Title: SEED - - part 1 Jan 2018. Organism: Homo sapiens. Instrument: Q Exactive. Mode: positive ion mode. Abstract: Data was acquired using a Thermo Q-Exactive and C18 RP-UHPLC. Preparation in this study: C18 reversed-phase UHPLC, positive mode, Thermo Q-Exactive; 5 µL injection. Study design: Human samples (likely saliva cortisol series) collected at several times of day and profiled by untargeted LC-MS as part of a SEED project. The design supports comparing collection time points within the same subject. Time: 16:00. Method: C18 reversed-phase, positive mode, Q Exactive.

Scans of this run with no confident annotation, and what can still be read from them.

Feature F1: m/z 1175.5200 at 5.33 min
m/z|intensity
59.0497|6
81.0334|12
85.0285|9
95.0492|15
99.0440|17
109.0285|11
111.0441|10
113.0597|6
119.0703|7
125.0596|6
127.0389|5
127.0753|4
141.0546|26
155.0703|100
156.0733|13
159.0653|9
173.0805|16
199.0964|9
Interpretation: By mass alone: 159.0653 C7H11O4+, 155.0703 C8H11O3+, 141.0546 C7H9O3+, 127.0389 C6H7O3+, 125.0596 C7H9O2+, 119.0703 C5H11O3+, 113.0597 C6H9O2+, 111.0441 C6H7O2+, 109.0285 C6H5O2+, 99.0440 C5H7O2+, 95.0492 C6H7O+, 85.0285 C4H5O2+, 81.0334 C5H5O+, 59.0497 C3H7O+. Formula: undetermined. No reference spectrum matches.

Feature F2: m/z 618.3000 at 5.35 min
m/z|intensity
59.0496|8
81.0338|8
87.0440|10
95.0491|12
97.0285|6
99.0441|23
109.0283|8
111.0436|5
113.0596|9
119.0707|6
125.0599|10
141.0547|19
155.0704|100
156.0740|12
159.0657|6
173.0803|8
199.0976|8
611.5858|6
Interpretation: By mass alone: 155.0704 C8H11O3+, 141.0547 C7H9O3+, 125.0599 C7H9O2+, 119.0707 C5H11O3+, 113.0596 C6H9O2+, 109.0283 C6H5O2+, 99.0441 C5H7O2+, 97.0285 C5H5O2+, 95.0491 C6H7O+, 87.0440 C4H7O2+, 81.0338 C5H5O+, 59.0496 C3H7O+. Formula: undetermined. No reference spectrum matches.

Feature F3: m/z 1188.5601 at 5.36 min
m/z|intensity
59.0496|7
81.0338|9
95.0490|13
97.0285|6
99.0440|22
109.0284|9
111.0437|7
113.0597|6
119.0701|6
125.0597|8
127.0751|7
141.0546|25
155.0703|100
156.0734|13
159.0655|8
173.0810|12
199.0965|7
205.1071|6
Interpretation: By mass alone: 173.0810 C8H13O4+, 159.0655 C7H11O4+, 155.0703 C8H11O3+, 141.0546 C7H9O3+, 127.0751 C7H11O2+, 125.0597 C7H9O2+, 119.0701 C5H11O3+, 113.0597 C6H9O2+, 111.0437 C6H7O2+, 109.0284 C6H5O2+, 99.0440 C5H7O2+, 97.0285 C5H5O2+, 95.0490 C6H7O+, 81.0338 C5H5O+, 59.0496 C3H7O+. Formula: undetermined. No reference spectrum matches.

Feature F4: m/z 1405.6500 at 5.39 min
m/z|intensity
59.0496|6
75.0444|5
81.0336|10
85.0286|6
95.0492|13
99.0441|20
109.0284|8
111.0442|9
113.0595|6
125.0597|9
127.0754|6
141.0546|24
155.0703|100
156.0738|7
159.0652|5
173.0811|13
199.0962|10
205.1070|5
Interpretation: By mass alone: 159.0652 C7H11O4+, 155.0703 C8H11O3+, 141.0546 C7H9O3+, 127.0754 C7H11O2+, 125.0597 C7H9O2+, 113.0595 C6H9O2+, 111.0442 C6H7O2+, 109.0284 C6H5O2+, 99.0441 C5H7O2+, 95.0492 C6H7O+, 85.0286 C4H5O2+, 81.0336 C5H5O+, 59.0496 C3H7O+. Formula: undetermined. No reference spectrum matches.

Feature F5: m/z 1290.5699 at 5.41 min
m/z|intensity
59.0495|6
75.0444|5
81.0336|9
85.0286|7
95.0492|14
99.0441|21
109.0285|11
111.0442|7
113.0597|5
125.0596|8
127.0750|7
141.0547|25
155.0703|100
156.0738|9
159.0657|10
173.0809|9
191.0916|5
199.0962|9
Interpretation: By mass alone: 173.0809 C8H13O4+, 155.0703 C8H11O3+, 141.0547 C7H9O3+, 127.0750 C7H11O2+, 125.0596 C7H9O2+, 113.0597 C6H9O2+, 111.0442 C6H7O2+, 109.0285 C6H5O2+, 99.0441 C5H7O2+, 95.0492 C6H7O+, 85.0286 C4H5O2+, 81.0336 C5H5O+, 75.0444 C3H7O2+, 59.0495 C3H7O+. Formula: undetermined. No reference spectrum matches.

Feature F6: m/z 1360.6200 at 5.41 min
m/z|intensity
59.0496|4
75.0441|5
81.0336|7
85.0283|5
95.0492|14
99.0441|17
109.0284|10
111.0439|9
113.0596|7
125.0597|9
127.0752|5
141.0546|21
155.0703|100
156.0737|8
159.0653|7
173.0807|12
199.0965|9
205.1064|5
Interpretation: By mass alone: 159.0653 C7H11O4+, 155.0703 C8H11O3+, 141.0546 C7H9O3+, 125.0597 C7H9O2+, 113.0596 C6H9O2+, 111.0439 C6H7O2+, 109.0284 C6H5O2+, 99.0441 C5H7O2+, 95.0492 C6H7O+, 81.0336 C5H5O+. Formula: undetermined. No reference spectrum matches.

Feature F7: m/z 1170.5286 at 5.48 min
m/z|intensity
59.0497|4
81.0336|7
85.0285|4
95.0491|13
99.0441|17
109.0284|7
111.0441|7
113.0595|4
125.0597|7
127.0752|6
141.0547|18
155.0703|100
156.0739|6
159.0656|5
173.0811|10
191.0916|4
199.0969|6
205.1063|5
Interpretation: By mass alone: 173.0811 C8H13O4+, 155.0703 C8H11O3+, 141.0547 C7H9O3+, 127.0752 C7H11O2+, 125.0597 C7H9O2+, 111.0441 C6H7O2+, 109.0284 C6H5O2+, 99.0441 C5H7O2+, 95.0491 C6H7O+, 81.0336 C5H5O+. Formula: undetermined. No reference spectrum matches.

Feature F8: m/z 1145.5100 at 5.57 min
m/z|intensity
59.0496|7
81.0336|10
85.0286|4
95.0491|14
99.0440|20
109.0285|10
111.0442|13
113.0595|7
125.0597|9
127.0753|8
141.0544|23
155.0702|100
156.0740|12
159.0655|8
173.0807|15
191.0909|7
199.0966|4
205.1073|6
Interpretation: By mass alone: 159.0655 C7H11O4+, 155.0702 C8H11O3+, 141.0544 C7H9O3+, 127.0753 C7H11O2+, 125.0597 C7H9O2+, 113.0595 C6H9O2+, 111.0442 C6H7O2+, 109.0285 C6H5O2+, 99.0440 C5H7O2+, 95.0491 C6H7O+, 81.0336 C5H5O+, 59.0496 C3H7O+. Formula: undetermined. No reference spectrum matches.

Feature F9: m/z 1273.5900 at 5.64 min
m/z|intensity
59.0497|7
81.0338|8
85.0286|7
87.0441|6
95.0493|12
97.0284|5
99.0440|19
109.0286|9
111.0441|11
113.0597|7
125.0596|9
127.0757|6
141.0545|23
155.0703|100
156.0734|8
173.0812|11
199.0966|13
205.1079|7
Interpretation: By mass alone: 155.0703 C8H11O3+, 141.0545 C7H9O3+, 127.0757 C7H11O2+, 125.0596 C7H9O2+, 113.0597 C6H9O2+, 111.0441 C6H7O2+, 109.0286 C6H5O2+, 99.0440 C5H7O2+, 97.0284 C5H5O2+, 95.0493 C6H7O+, 87.0441 C4H7O2+, 85.0286 C4H5O2+, 81.0338 C5H5O+, 59.0497 C3H7O+. Formula: undetermined. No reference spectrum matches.

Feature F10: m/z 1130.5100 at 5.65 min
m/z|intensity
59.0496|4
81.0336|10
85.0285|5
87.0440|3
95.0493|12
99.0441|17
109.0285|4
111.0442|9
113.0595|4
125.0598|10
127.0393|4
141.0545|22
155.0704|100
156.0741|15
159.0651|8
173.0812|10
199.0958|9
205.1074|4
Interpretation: Ion formula probably C46H84NO30+. Another ion of the same compound would help confirm this. (p = 0.89).
Peak assignments: 81.0336: C5H5O+ | 85.0285: C4H5O2+ | 95.0493: C6H7O+ | 99.0441: C5H7O2+ | 109.0285: C6H5O2+ | 111.0442: C6H7O2+ | 113.0595: C6H9O2+ | 125.0598: C7H9O2+ | 141.0545: C7H9O3+ | 155.0704: C8H11O3+ | 159.0651: C7H11O4+ | 173.0812: C8H13O4+ | 199.0958: C10H15O4+

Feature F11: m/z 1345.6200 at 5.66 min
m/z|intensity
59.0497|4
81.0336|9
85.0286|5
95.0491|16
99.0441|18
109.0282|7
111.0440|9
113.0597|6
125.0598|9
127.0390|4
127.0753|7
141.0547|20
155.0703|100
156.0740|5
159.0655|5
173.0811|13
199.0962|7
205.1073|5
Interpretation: By mass alone: 173.0811 C8H13O4+, 159.0655 C7H11O4+, 155.0703 C8H11O3+, 141.0547 C7H9O3+, 127.0753 C7H11O2+, 125.0598 C7H9O2+, 113.0597 C6H9O2+, 111.0440 C6H7O2+, 109.0282 C6H5O2+, 99.0441 C5H7O2+, 95.0491 C6H7O+, 85.0286 C4H5O2+, 81.0336 C5H5O+. Formula: undetermined. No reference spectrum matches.

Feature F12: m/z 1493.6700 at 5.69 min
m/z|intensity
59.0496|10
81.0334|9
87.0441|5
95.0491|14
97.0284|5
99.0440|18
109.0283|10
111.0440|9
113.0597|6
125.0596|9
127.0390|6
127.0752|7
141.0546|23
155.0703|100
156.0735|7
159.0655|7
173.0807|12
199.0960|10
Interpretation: By mass alone: 159.0655 C7H11O4+, 155.0703 C8H11O3+, 141.0546 C7H9O3+, 127.0752 C7H11O2+, 127.0390 C6H7O3+, 125.0596 C7H9O2+, 113.0597 C6H9O2+, 111.0440 C6H7O2+, 109.0283 C6H5O2+, 99.0440 C5H7O2+, 95.0491 C6H7O+, 87.0441 C4H7O2+, 81.0334 C5H5O+, 59.0496 C3H7O+. Formula: undetermined. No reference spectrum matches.

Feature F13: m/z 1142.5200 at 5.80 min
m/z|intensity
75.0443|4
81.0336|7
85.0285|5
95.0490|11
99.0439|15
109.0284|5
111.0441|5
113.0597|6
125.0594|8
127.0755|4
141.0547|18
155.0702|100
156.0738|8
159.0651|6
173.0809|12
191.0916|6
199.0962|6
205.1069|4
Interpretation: By mass alone: 173.0809 C8H13O4+, 159.0651 C7H11O4+, 155.0702 C8H11O3+, 141.0547 C7H9O3+, 125.0594 C7H9O2+, 113.0597 C6H9O2+, 109.0284 C6H5O2+, 99.0439 C5H7O2+, 95.0490 C6H7O+, 85.0285 C4H5O2+, 81.0336 C5H5O+. Formula: undetermined. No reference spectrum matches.

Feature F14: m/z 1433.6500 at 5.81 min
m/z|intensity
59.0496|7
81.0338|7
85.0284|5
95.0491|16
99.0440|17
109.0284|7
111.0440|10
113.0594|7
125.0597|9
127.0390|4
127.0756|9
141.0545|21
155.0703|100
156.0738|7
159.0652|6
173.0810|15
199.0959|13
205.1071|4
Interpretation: By mass alone: 173.0810 C8H13O4+, 159.0652 C7H11O4+, 155.0703 C8H11O3+, 141.0545 C7H9O3+, 127.0756 C7H11O2+, 125.0597 C7H9O2+, 113.0594 C6H9O2+, 111.0440 C6H7O2+, 109.0284 C6H5O2+, 99.0440 C5H7O2+, 95.0491 C6H7O+, 85.0284 C4H5O2+, 81.0338 C5H5O+, 59.0496 C3H7O+. Formula: undetermined. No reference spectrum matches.

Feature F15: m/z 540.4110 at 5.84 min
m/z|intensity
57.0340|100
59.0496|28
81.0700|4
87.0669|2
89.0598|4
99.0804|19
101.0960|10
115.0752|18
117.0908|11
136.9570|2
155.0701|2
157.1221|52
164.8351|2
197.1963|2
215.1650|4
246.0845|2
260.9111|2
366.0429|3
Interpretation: C27H58NO9+; most likely C27H54O9 as [M+NH4]+. No structure assigned. Class: Organooxygen compounds. (p = 0.88).
Structure candidates for C27H54O9 [M+NH4]+, most likely first: C=CCOCC(C)OCC(C)OCC(C)OCC(C)OCC(C)OCC(C)OCC(C)OCC(C)O (in silico): 0.19 | C=CCOC(C)COC(C)COC(C)COC(C)COC(C)COC(C)COC(C)COC(C)CO (in silico): 0.03 | none of these: 0.78
Peak assignments: 57.0340: C3H5O+ | 59.0496: C3H7O+ | 99.0804: C6H11O+ | 101.0960: C6H13O+ | 115.0752: C6H11O2+ | 117.0908: C6H13O2+ | 157.1221: C9H17O2+

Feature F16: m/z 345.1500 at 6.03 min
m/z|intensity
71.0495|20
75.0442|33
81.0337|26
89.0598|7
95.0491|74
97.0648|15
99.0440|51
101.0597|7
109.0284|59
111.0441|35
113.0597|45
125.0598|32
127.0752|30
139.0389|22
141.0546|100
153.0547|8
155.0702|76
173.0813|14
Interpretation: By mass alone: 155.0702 C8H11O3+, 153.0547 C8H9O3+, 141.0546 C7H9O3+, 139.0389 C7H7O3+, 127.0752 C7H11O2+, 125.0598 C7H9O2+, 113.0597 C6H9O2+, 111.0441 C6H7O2+, 109.0284 C6H5O2+, 101.0597 C5H9O2+, 99.0440 C5H7O2+, 97.0648 C6H9O+, 95.0491 C6H7O+, 89.0598 C4H9O2+, 81.0337 C5H5O+, 75.0442 C3H7O2+, 71.0495 C4H7O+. Formula: undetermined. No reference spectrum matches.

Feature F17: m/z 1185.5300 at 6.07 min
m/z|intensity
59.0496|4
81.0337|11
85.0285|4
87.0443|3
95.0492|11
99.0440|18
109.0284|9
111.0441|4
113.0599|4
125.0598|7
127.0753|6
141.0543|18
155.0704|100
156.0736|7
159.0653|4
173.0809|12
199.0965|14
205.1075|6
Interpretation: By mass alone: 173.0809 C8H13O4+, 155.0704 C8H11O3+, 141.0543 C7H9O3+, 127.0753 C7H11O2+, 125.0598 C7H9O2+, 109.0284 C6H5O2+, 99.0440 C5H7O2+, 95.0492 C6H7O+, 81.0337 C5H5O+. Formula: undetermined. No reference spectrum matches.

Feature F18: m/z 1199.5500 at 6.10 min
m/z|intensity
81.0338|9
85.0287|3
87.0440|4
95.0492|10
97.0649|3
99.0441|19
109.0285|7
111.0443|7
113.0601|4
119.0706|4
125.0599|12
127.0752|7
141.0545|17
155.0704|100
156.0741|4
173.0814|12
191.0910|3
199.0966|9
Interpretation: By mass alone: 155.0704 C8H11O3+, 141.0545 C7H9O3+, 127.0752 C7H11O2+, 125.0599 C7H9O2+, 111.0443 C6H7O2+, 109.0285 C6H5O2+, 99.0441 C5H7O2+, 95.0492 C6H7O+, 81.0338 C5H5O+. Formula: undetermined. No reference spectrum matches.

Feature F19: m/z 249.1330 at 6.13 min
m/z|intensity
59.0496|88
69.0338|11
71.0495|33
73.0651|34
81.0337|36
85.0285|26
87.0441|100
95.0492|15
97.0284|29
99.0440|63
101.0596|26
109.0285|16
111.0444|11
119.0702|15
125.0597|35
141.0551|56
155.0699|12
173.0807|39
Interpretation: Ion formula probably C11H21O6+. (p = 0.85).
Peak assignments: 59.0496: C3H7O+ | 69.0338: C4H5O+ | 71.0495: C4H7O+ | 73.0651: C4H9O+ | 81.0337: C5H5O+ | 85.0285: C4H5O2+ | 87.0441: C4H7O2+ | 95.0492: C6H7O+ | 97.0284: C5H5O2+ | 99.0440: C5H7O2+ | 101.0596: C5H9O2+ | 109.0285: C6H5O2+ | 111.0444: C6H7O2+ | 119.0702: C5H11O3+ | 125.0597: C7H9O2+ | 155.0699: C8H11O3+ loss of C3H10O3 | 173.0807: C8H13O4+ loss of C3H8O2

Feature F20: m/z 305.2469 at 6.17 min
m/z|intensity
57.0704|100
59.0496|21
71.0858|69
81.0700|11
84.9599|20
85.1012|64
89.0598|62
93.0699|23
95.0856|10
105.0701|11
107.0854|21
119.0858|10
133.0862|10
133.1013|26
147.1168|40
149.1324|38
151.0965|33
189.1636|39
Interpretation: C20H33O2+; most likely C20H32O2 as [M+H]+. No structure assigned. (p = 0.72).
Structure candidates for C20H32O2 [M+H]+, most likely first: CC1=CC2(C)CCCC23C(C)CCC13COC(=O)CC(C)C: 0.08 | CCC(C)(C)C(=O)OC(C)(C)C12CC(C)C=C3CC(C1)C3C2: 0.03 | CCC(C)(C)C(=O)OC1(CC)CC2CC1C1C3CCC(C3)C21: 0.03 | C=C(COC(=O)C(C)CC)C1CCC2(C)CCCC(=C)C2C1: 0.03 | none of these: 0.83
Peak assignments: 57.0704: C4H9+ | 59.0496: C3H7O+ | 71.0858: C5H11+ | 81.0700: C6H9+ | 85.1012: C6H13+ | 93.0699: C7H9+ | 95.0856: C7H11+ | 105.0701: C8H9+ | 107.0854: C8H11+ | 119.0858: C9H11+ | 133.1013: C10H13+ | 147.1168: C11H15+ | 149.1324: C11H17+ | 189.1636: C14H21+

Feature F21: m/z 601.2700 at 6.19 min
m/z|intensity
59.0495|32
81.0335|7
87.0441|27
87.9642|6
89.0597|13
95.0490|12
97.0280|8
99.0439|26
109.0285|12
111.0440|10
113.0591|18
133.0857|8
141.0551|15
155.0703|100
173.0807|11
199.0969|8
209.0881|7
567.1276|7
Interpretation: Ion formula probably C25H45O16+. (p = 0.64).
Peak assignments: 59.0495: C3H7O+ | 81.0335: C5H5O+ | 87.0441: C4H7O2+ | 89.0597: C4H9O2+ | 95.0490: C6H7O+ | 97.0280: C5H5O2+ | 99.0439: C5H7O2+ | 109.0285: C6H5O2+ | 111.0440: C6H7O2+ | 113.0591: C6H9O2+ | 133.0857: C6H13O3+ | 141.0551: C7H9O3+ | 155.0703: C8H11O3+ | 173.0807: C8H13O4+ | 199.0969: C10H15O4+

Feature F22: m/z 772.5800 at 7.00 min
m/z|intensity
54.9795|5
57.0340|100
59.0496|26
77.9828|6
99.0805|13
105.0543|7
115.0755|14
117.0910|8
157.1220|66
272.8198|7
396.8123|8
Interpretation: C39H82NO13+; most likely C39H78O13 as [M+NH4]+. No structure assigned. (p = 0.81).
Structure candidates for C39H78O13 [M+NH4]+, most likely first: C=CCOCC(C)OCC(C)OCC(C)OCC(C)OCC(C)OCC(C)OCC(C)OCC(C)OCC(C)OCC(C)OCC(C)OCC(C)O (in silico): 0.13 | C=CCOC(C)COC(C)COC(C)COC(C)COC(C)COC(C)COC(C)COC(C)COC(C)COC(C)COC(C)COC(C)CO (in silico): 0.06 | none of these: 0.81
Peak assignments: 57.0340: C3H5O+ | 59.0496: C3H7O+ | 99.0805: C6H11O+ | 105.0543: C4H9O3+ | 115.0755: C6H11O2+ | 117.0910: C6H13O2+ | 157.1220: C9H17O2+

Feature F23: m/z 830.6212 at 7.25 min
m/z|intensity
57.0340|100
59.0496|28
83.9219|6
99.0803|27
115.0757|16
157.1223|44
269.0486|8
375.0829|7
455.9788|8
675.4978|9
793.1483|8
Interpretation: Ion formula probably C42H88NO14+. (p = 0.56).
Structure candidates for C42H84O14 [M+NH4]+, most likely first: C=CCOCC(C)OCC(C)OCC(C)OCC(C)OCC(C)OCC(C)OCC(C)OCC(C)OCC(C)OCC(C)OCC(C)OCC(C)OCC(C)O (in silico): 0.08 | C=CCOC(C)COC(C)COC(C)COC(C)COC(C)COC(C)COC(C)COC(C)COC(C)COC(C)COC(C)COC(C)COC(C)CO (in silico): 0.05 | none of these: 0.87
Peak assignments: 57.0340: C3H5O+ | 59.0496: C3H7O+ | 99.0803: C6H11O+ | 115.0757: C6H11O2+ | 157.1223: C9H17O2+

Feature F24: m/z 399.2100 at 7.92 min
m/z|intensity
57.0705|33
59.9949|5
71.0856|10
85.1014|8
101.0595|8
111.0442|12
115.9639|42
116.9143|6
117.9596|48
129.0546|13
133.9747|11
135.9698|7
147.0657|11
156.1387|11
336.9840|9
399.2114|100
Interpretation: By mass alone: 156.1387 C9H18NO+, 129.0546 C6H9O3+, 111.0442 C6H7O2+, 101.0595 C5H9O2+, 85.1014 C6H13+, 71.0856 C5H11+, 57.0705 C4H9+. Formula: undetermined. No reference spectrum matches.

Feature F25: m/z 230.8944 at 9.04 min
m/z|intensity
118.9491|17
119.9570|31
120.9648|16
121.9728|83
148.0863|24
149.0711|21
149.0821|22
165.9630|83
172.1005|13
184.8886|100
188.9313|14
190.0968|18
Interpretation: Likely inorganic or metal-containing ion. (p = 0.80)

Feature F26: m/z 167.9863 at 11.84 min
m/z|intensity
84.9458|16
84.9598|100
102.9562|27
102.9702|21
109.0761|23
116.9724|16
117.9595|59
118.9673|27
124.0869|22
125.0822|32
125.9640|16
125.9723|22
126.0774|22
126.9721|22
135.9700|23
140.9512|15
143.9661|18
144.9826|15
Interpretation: Likely inorganic or metal-containing ion. (p = 0.65)
